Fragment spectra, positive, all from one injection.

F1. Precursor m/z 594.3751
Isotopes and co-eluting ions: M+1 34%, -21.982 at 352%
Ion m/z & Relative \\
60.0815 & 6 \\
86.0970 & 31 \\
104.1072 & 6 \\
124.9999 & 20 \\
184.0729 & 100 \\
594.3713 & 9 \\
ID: Likely the lipid PC 21:1;O (C29H57NO9P, [M]+). RT 1.3 min. Collision energy 40.
Peaks: 594.3713 = C29H57NO9P+ precursor; 184.0729 = C5H15NO4P+; 124.9999 = C2H6O4P+; 104.1072 = C5H14NO+; 86.0970 = C5H12N+; 60.0815 = C3H10N+

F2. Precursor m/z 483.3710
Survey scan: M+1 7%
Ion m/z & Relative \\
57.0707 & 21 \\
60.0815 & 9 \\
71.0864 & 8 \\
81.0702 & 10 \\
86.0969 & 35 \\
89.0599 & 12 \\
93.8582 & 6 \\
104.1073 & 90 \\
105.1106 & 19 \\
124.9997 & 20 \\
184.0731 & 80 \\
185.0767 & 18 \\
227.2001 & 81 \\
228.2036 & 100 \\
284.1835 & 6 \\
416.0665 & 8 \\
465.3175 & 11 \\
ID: Small ions: 104.1073 C5H14NO+, 89.0599 C4H9O2+, 86.0969 C5H12N+, 81.0702 C6H9+, 71.0864 C5H11+, 60.0815 C3H10N+, 57.0707 C4H9+. RT 1.1 min. Collision energy 40.

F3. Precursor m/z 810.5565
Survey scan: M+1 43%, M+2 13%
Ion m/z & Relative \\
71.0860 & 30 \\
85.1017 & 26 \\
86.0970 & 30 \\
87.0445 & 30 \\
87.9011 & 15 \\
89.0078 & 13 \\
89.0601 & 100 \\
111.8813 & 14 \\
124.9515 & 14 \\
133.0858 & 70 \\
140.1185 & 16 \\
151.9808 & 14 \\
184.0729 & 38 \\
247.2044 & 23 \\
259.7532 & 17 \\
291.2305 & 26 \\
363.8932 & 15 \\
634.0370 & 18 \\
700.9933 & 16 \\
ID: Small ions: 140.1185 C7H14N3+, 89.0601 C4H9O2+, 87.0445 C4H7O2+, 86.0970 C5H12N+, 85.1017 C6H13+, 71.0860 C5H11+. RT 1.0 min. Collision energy 40.

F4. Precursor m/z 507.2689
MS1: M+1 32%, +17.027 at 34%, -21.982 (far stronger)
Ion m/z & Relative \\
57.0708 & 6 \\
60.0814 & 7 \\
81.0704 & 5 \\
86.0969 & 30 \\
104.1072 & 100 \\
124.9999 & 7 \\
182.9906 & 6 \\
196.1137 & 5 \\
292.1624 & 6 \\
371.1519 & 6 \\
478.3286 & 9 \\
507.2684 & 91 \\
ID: Small ions: 104.1072 C5H14NO+, 86.0969 C5H12N+, 81.0704 C6H9+, 60.0814 C3H10N+, 57.0708 C4H9+. RT 1.3 min. Collision energy 40.

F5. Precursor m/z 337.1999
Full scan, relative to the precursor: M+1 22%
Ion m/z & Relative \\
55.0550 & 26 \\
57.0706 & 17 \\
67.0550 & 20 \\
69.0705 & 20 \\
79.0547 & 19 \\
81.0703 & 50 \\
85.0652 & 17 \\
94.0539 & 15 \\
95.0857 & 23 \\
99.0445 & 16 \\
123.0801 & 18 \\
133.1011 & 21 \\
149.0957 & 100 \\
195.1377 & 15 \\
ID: Likely formula C19H28O5 ([M+H]+, ion C19H29O5+). This scan alone may not settle the call. RT 1.3 min. Collision energy 40.
Peaks: 195.1377 = C12H19O2+ (loss of C7H10O3); 149.0957 = C10H13O+ (loss of C9H16O4); 133.1011 = C10H13+; 123.0801 = C8H11O+; 99.0445 = C5H7O2+; 95.0857 = C7H11+; 85.0652 = C5H9O+; 81.0703 = C6H9+; 79.0547 = C6H7+; 69.0705 = C5H9+; 67.0550 = C5H7+; 57.0706 = C4H9+; 55.0550 = C4H7+

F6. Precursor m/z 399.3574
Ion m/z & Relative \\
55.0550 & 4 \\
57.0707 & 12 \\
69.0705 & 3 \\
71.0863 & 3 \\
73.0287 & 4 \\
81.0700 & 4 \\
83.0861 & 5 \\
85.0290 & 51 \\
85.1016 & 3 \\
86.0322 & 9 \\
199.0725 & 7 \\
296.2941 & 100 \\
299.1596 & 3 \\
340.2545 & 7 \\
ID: [M+H]+ of C23H46N2O3; probably pendecamaine, CCCCCCCCCCCCCCCC(=O)NCCC[N+](C)(C)CC(=O)[O-] or a near isomer. The spectrum may be mixed. RT 1.3 min. Collision energy 40.
Possible structures for C23H46N2O3 [M+H]+ (probability): pendecamaine, CCCCCCCCCCCCCCCC(=O)NCCC[N+](C)(C)CC(=O)[O-] 75%; not listed 25%
Peaks: 296.2941 = C19H38NO+ (loss of C4H9NO2); 85.0290 = C4H5O2+; 83.0861 = C6H11+; 57.0707 = C4H9+

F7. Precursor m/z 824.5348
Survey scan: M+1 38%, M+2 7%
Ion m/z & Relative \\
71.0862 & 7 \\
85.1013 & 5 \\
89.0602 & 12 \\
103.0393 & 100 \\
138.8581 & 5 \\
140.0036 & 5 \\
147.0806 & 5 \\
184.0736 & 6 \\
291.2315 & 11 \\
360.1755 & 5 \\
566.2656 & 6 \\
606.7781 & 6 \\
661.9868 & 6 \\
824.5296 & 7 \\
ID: Small ions: 103.0393 C4H7O3+, 89.0602 C4H9O2+, 71.0862 C5H11+. RT 1.1 min. Collision energy 40.

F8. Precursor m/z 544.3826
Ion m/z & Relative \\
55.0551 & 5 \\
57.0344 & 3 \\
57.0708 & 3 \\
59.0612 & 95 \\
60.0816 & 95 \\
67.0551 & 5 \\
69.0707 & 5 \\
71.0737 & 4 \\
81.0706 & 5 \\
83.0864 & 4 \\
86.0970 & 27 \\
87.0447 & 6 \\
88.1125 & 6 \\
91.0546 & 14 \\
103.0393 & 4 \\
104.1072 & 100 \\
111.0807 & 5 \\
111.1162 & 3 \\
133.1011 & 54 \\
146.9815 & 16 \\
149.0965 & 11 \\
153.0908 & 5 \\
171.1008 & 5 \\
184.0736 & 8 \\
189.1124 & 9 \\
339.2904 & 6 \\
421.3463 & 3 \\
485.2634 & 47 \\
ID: Small ions: 133.1011 C10H13+, 104.1072 C5H14NO+, 91.0546 C7H7+, 88.1125 C5H14N+, 87.0447 C4H7O2+, 86.0970 C5H12N+, 81.0706 C6H9+, 69.0707 C5H9+, 60.0816 C3H10N+, 59.0612 C2H7N2+, 55.0551 C4H7+. The spectrum may be mixed. RT 1.3 min. Collision energy 40.

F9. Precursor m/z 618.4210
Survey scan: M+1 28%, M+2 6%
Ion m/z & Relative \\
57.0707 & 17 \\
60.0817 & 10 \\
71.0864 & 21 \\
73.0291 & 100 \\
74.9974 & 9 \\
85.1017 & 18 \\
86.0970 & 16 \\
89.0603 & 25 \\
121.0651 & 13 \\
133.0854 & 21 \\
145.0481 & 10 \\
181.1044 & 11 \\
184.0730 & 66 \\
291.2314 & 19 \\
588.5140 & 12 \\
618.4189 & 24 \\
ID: Small ions: 89.0603 C4H9O2+, 86.0970 C5H12N+, 85.1017 C6H13+, 73.0291 C3H5O2+, 71.0864 C5H11+, 60.0817 C3H10N+, 57.0707 C4H9+. RT 1.2 min. Collision energy 40.

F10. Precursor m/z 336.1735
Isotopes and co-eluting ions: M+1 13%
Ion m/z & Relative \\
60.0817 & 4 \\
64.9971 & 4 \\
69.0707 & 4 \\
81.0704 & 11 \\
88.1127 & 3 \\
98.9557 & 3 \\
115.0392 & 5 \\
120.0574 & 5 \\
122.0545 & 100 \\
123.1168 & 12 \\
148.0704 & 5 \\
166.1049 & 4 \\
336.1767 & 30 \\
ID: Small ions: 123.1168 C9H15+, 115.0392 C5H7O3+, 81.0704 C6H9+. RT 0.9 min. Collision energy 40.

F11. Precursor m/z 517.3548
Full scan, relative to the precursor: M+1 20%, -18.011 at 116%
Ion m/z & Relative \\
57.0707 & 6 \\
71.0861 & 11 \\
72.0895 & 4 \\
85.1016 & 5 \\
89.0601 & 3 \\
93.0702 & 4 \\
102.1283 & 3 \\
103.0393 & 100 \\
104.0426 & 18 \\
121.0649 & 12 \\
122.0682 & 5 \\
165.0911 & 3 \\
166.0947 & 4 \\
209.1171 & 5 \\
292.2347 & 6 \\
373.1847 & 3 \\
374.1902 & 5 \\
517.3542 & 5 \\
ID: Likely formula C27H46O8 ([M+NH4]+, ion C27H50NO8+). The selected precursor is its M+1 isotope peak. RT 1.3 min. Collision energy 40.

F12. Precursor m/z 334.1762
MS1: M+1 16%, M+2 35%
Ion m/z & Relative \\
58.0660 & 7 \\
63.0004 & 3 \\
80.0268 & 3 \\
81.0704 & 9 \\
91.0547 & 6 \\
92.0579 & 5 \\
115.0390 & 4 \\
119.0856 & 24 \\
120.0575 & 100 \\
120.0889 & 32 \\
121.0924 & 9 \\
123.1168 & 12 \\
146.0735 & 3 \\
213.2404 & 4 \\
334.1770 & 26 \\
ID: Tentative formulas, best first: C17H24N3O4+, score 0.53. The first would be C17H23N3O4 as [M+H]+. Under C17H24N3O4+: peaks explained: 123.1168 C9H15+, 119.0856 C9H11+, 91.0547 C7H7+, 81.0704 C6H9+, 58.0660 C3H8N+. RT 0.9 min. Collision energy 40.

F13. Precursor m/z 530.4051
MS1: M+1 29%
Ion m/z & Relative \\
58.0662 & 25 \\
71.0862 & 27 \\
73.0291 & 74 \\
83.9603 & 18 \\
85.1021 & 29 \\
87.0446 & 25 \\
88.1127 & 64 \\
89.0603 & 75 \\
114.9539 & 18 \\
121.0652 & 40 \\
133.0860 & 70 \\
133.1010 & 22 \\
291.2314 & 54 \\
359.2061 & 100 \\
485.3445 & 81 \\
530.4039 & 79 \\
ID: Ion formula C29H56NO7+; adduct and structure open. This scan alone may not settle the call. RT 1.2 min. Collision energy 40.
Peaks: 530.4039 = C29H56NO7+ precursor; 359.2061 = C18H31O7+ (loss of C11H25N); 291.2314 = C19H31O2+; 133.1010 = C10H13+; 121.0652 = C8H9O+; 87.0446 = C4H7O2+; 85.1021 = C6H13+; 73.0291 = C3H5O2+; 71.0862 = C5H11+

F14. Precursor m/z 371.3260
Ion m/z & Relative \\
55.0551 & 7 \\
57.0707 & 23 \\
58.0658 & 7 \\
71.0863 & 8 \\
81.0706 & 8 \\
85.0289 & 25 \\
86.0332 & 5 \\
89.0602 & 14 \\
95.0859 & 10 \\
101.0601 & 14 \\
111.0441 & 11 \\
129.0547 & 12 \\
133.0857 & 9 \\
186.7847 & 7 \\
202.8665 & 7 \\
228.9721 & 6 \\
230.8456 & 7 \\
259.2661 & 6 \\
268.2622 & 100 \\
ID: Tentative composition C21H43N2O3+. RT 1.0 min. Collision energy 40.
Peaks: 129.0547 = C6H9O3+; 111.0441 = C6H7O2+; 101.0601 = C5H9O2+; 95.0859 = C7H11+; 85.0289 = C4H5O2+; 81.0706 = C6H9+; 71.0863 = C5H11+; 58.0658 = C3H8N+; 57.0707 = C4H9+; 55.0551 = C4H7+

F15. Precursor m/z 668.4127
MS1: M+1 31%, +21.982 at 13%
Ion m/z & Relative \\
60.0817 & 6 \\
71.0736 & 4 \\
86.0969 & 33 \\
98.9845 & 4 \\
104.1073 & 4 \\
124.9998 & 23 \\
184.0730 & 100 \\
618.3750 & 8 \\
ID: Tentative formulas, best first: C32H63NO11P+, score 0.63. The first would be C32H62NO11P as [M+H]+. Under C32H63NO11P+: assigned ions: 618.3750 C31H57NO9P+, 184.0730 C5H15NO4P+, 124.9998 C2H6O4P+, 86.0969 C5H12N+, 60.0817 C3H10N+. RT 1.3 min. Collision energy 40.

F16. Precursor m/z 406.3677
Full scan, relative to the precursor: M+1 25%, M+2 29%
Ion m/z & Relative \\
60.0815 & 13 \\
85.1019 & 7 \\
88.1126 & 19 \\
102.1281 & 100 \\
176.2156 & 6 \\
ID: Tentative composition C26H48NO2+. RT 1.2 min. Collision energy 40.
Peaks: 102.1281 = C6H16N+; 88.1126 = C5H14N+; 85.1019 = C6H13+; 60.0815 = C3H10N+

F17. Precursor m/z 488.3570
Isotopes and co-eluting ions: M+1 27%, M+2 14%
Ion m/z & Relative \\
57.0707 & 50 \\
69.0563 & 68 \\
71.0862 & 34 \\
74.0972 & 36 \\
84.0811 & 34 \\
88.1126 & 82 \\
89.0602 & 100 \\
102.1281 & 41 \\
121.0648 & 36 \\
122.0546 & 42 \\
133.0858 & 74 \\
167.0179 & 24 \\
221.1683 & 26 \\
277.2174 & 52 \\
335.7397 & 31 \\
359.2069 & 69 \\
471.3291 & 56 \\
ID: Ion formula C26H50NO7+; adduct and structure open. This scan alone may not settle the call. RT 1.0 min. Collision energy 40.
Peaks: 359.2069 = C18H31O7+ (loss of C8H19N); 121.0648 = C8H9O+; 71.0862 = C5H11+; 57.0707 = C4H9+

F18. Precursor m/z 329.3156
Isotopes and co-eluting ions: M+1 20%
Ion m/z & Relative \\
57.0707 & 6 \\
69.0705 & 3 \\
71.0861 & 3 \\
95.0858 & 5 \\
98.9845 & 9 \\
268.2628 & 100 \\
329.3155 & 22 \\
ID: [M+H]+ of C19H40N2O2; probably N,N-dimethyl-3-(tetradecanoylamino)propan-1-amine oxide, CCCCCCCCCCCCCC(=O)NCCC[N+](C)(C)[O-] or a near isomer. Class: Fatty Acyls. RT 1.0 min. Collision energy 40.
Possible structures for C19H40N2O2 [M+H]+ (probability): N,N-dimethyl-3-(tetradecanoylamino)propan-1-amine oxide, CCCCCCCCCCCCCC(=O)NCCC[N+](C)(C)[O-] 78%; not listed 22%
Peaks: 329.3155 = C19H41N2O2+ precursor; 268.2628 = C17H34NO+ (loss of C2H7NO); 95.0858 = C7H11+; 57.0707 = C4H9+

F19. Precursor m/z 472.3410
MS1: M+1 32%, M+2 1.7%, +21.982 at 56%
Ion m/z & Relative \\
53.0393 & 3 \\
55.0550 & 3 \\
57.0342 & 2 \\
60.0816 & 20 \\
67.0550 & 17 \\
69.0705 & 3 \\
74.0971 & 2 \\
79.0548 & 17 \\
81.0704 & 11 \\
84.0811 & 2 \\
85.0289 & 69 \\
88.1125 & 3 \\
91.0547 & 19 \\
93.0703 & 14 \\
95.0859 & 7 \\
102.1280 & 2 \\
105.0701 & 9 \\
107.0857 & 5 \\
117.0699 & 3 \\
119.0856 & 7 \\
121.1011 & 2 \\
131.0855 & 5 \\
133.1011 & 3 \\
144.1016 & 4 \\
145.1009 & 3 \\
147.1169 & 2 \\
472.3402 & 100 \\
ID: Tentative formulas, best first: C29H46NO4+, score 0.89. Under C29H46NO4+: assigned ions: 145.1009 C11H13+, 144.1016 C7H14NO2+, 133.1011 C10H13+, 131.0855 C10H11+, 119.0856 C9H11+, 117.0699 C9H9+, 107.0857 C8H11+, 105.0701 C8H9+, 95.0859 C7H11+, 93.0703 C7H9+, 91.0547 C7H7+, 88.1125 C5H14N+, 85.0289 C4H5O2+, 81.0704 C6H9+, 79.0548 C6H7+, 67.0550 C5H7+, 60.0816 C3H10N+, 55.0550 C4H7+. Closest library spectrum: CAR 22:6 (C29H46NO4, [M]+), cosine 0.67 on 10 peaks; too weak to name it. RT 1.0 min. Collision energy 40.

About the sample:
Organism: Mus musculus
Acquired on: Thermo Q Exactive Plus Orbitrap
Genotype: Fgf21 floxed control (wild type)
Treatment: sham surgery (control)
Material: heart
Time: 3 days post-surgery
Method: positive ion mode, reversed phase C18
Run details: timepoint: 3 Days
Dataset: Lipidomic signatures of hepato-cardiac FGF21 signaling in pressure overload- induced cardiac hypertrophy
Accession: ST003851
